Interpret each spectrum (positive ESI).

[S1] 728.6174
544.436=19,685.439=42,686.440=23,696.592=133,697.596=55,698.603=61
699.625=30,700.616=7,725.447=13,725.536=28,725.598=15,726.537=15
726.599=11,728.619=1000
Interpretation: Candidate ion formulas, none certain: C46H82NO5+ (score 0.12, explains 49%). Precursor loses CH2O to 698.603. It comes off at 12.1 min.

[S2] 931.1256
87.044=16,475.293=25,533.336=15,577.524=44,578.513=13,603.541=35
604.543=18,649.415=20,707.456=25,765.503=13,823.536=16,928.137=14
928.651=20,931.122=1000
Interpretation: Small ions: 87.044 C4H7O2+. It comes off at 11.3 min.

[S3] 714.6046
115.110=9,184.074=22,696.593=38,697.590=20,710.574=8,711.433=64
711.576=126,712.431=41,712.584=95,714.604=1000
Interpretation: Best ion formula, uncertain: C45H80NO5+. It comes off at 11.1 min.

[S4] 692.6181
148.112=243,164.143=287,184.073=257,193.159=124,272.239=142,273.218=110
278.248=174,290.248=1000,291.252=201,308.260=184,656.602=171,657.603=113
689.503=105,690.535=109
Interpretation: Best ion formula, uncertain: C43H82NO5+. It comes off at 10.9 min.
Peaks:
657.603 C43H79NO3+•
290.248 C19H32NO+
278.248 C18H32NO+
193.159 C13H21O+
164.143 C11H18N+

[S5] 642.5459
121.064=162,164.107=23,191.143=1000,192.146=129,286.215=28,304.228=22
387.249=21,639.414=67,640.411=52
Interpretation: Best ion formula, uncertain: C41H72NO4+. It comes off at 10.7 min.
Peaks:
191.143 C13H19O+
121.064 C8H9O+

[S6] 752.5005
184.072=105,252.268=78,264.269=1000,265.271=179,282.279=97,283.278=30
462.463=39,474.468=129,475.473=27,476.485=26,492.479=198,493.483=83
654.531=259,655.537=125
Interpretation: Likely the lipid SHexCer 32:1;O2 (C38H73NO11S, [M+H]+). It comes off at 10.7 min.
Peaks:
654.531 C38H72NO7+ (loss of H2O4S)
474.468 C32H60NO+
282.279 C18H36NO+
264.269 C18H34N+
252.268 C17H34N+

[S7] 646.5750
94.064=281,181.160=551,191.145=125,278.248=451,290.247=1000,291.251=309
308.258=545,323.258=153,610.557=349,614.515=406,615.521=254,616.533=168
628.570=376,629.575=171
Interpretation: Tentatively the lipid Cer 41:4;O3 (C41H75NO4, [M+H]+). It comes off at 10.8 min.
Peaks:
610.557 C41H72NO2+ (loss of 2 H2O)
323.258 C20H35O3+
308.258 C19H34NO2+
290.247 C19H32NO+
278.248 C18H32NO+
94.064 C6H8N+

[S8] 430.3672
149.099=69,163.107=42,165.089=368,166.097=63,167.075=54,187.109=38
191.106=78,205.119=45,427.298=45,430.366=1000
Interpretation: Candidate ion formulas, none certain: C28H48NO2+ (score 0.38, explains 36%). Small ions: 163.107 C6H15N2O3+. It comes off at 10.7 min.

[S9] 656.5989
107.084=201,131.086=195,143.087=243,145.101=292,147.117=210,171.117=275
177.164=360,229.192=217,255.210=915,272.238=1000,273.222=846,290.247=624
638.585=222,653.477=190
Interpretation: Composition C43H78NO3+; not identified further. This ion alone may not settle the call. It comes off at 10.7 min.
Peaks:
638.585 C43H76NO2+ (loss of H2O)
290.247 C19H32NO+
255.210 C19H27+
177.164 C13H21+
171.117 C13H15+
147.117 C11H15+
145.101 C11H13+
107.084 C8H11+

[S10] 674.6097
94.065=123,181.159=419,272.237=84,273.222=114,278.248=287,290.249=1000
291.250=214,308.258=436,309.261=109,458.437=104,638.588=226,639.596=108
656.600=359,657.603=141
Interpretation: Likely the lipid Cer 43:4;O3 (C43H79NO4, [M+H]+). It comes off at 11.1 min.
Peaks:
639.596 C43H77NO2+•
638.588 C43H76NO2+ (loss of 2 H2O)
308.258 C19H34NO2+
290.249 C19H32NO+
278.248 C18H32NO+
272.237 C19H30N+
94.065 C6H8N+

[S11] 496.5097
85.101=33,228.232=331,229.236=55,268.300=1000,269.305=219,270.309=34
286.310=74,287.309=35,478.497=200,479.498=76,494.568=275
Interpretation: Tentatively N-(3-hydroxyoctadecan-2-yl)tetradecanamide, CCCCCCCCCCCCCCCC(O)C(C)NC(=O)CCCCCCCCCCCCC or a related isomer (C32H65NO2, [M+H]+). It comes off at 11.6 min.
Possible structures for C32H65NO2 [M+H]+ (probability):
N-(3-hydroxyoctadecan-2-yl)tetradecanamide, CCCCCCCCCCCCCCCC(O)C(C)NC(=O)CCCCCCCCCCCCC (0.70)
N-(3-hydroxyoctadecyl)tetradecanamide, CCCCCCCCCCCCCCCC(O)CCNC(=O)CCCCCCCCCCCCC (0.04)
none of these (0.26)
Peaks:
478.497 C32H64NO+ (loss of H2O)
286.310 C18H40NO+
268.300 C18H38N+
228.232 C14H30NO+

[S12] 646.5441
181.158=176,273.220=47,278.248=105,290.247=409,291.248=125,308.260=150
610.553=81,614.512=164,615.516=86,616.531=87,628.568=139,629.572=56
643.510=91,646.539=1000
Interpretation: Precursor loses CH2O to 616.531, CH4O to 614.512. It comes off at 10.8 min.

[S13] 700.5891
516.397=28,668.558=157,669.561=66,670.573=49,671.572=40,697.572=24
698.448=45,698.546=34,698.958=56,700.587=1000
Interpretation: Precursor loses CH2O to 670.573, CH4O to 668.558. It comes off at 11.4 min.

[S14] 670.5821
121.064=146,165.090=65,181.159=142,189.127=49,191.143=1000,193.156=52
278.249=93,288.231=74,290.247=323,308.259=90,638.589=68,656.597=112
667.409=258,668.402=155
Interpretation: Best ion formula, uncertain: C43H76NO4+. This ion alone may not settle the call. It comes off at 11.1 min.
Peaks:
308.259 C19H34NO2+
290.247 C19H32NO+
288.231 C19H30NO+
191.143 C13H19O+
189.127 C13H17O+
181.159 C12H21O+
165.090 C10H13O2+
121.064 C8H9O+

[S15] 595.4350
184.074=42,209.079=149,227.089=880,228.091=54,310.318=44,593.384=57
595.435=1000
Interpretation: Best ion formula, uncertain: C36H60NaO5+. Class: Steroids and steroid derivatives. It comes off at 11.2 min.
Peaks:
595.435 precursor
209.079 C11H13O4+

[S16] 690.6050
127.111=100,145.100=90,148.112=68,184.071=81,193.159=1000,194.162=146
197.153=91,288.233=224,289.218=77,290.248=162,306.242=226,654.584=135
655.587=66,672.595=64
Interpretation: Small ions: 148.112 C10H14N+, 145.100 C11H13+. It comes off at 10.9 min.

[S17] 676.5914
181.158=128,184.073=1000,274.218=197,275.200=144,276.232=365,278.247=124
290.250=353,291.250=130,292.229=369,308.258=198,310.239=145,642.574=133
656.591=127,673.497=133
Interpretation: Unassigned. It comes off at 10.8 min.

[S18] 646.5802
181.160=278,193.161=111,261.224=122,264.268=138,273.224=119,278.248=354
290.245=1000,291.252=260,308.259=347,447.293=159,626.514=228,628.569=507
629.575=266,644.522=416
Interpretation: Tentatively the lipid Cer 41:4;O3 (C41H75NO4, [M+H]+). It comes off at 11.4 min.
Peaks:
629.575 C41H75NO3+•
308.259 C19H34NO2+
291.252 C16H35O4+
278.248 C18H32NO+
264.268 C18H34N+

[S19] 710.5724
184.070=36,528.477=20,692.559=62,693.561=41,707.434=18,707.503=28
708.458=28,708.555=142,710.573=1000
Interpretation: Best ion formula, uncertain: C45H76NO5+. It comes off at 11.2 min.

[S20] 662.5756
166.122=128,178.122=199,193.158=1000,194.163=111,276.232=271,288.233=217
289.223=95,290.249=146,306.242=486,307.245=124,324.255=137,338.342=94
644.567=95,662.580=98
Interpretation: Best ion formula, uncertain: C41H76NO5+. It comes off at 10.9 min.
Peaks:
338.342 C22H44NO+
306.242 C19H32NO2+
276.232 C18H30NO+
193.158 C13H21O+
178.122 C11H16NO+
166.122 C10H16NO+

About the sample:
Source given for the study: food metagenome
Mass spectrometer: maXis
Sample metadata: material: food; extract: ethanol-water; method: C18 reverse phase, positive ESI, maXis Impact HD
Data set: GFOP - Food - Plate1-26;28
Tags: Food, Global FoodOmics, GFOP, Beverage
Repository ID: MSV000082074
